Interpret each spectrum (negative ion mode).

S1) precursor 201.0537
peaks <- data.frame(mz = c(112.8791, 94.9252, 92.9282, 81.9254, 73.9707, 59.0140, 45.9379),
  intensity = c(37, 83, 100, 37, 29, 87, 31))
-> Best ion formula, uncertain: C6H14ClO5-. This ion alone may not settle the call. Some main peaks are unassigned, so the spectrum may be mixed. Eluted at 205 s. CE 77.

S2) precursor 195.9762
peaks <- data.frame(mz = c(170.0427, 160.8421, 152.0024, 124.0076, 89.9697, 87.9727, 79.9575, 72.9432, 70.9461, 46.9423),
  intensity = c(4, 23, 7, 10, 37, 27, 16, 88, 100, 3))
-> Reads as inorganic or metal-containing ion. (p = 0.80). Eluted at 205 s. CE 77.

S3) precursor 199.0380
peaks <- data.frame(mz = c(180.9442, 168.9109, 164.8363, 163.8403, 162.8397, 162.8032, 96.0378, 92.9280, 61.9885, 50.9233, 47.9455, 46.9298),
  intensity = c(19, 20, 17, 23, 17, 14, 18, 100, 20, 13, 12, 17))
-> Reads as inorganic or metal-containing ion. (p = 0.80). Eluted at 205 s. CE 77.

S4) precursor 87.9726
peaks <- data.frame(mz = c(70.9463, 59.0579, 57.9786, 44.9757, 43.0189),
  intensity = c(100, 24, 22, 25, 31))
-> Reads as inorganic or metal-containing ion. (p = 0.80). Eluted at 206 s. CE 77.

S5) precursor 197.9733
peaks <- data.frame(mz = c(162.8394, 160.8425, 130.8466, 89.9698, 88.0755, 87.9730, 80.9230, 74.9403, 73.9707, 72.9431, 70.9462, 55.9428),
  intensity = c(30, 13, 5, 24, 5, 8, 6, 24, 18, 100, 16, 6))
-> Reads as inorganic or metal-containing ion. (p = 0.80). Eluted at 207 s. CE 77.

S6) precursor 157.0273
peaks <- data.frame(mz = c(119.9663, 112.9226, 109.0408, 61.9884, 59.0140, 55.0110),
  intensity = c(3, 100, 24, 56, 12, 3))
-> Reads as inorganic or metal-containing ion. A better scan would help confirm this. (p = 0.78). Eluted at 208 s. CE 77.

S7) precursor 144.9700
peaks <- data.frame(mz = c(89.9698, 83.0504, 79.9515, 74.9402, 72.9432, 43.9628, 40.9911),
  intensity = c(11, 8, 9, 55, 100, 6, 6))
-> Reads as inorganic or metal-containing ion. (p = 0.80). Eluted at 208 s. CE 77.

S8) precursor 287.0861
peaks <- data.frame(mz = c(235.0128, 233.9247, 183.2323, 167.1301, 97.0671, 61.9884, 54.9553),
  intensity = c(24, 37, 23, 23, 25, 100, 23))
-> Best ion formula, uncertain: C15H15N2O2S-. This ion alone may not settle the call. Some main peaks are unassigned, so the spectrum may be mixed. The spectrum may be mixed. Eluted at 208 s. CE 77.

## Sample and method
Species: Mus musculus
Mass spectrometer: Thermo orbitrap exploris 240
Material: differentiated brown adipocytes
Treatment: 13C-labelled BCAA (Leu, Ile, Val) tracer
Genotype: control (empty vector)
Time: 2 h
Sample metadata: chromatography: HILIC; ACQUITY UPLC BEH Amide (100 × 2.1mm, 1.7um); Cell
Dataset: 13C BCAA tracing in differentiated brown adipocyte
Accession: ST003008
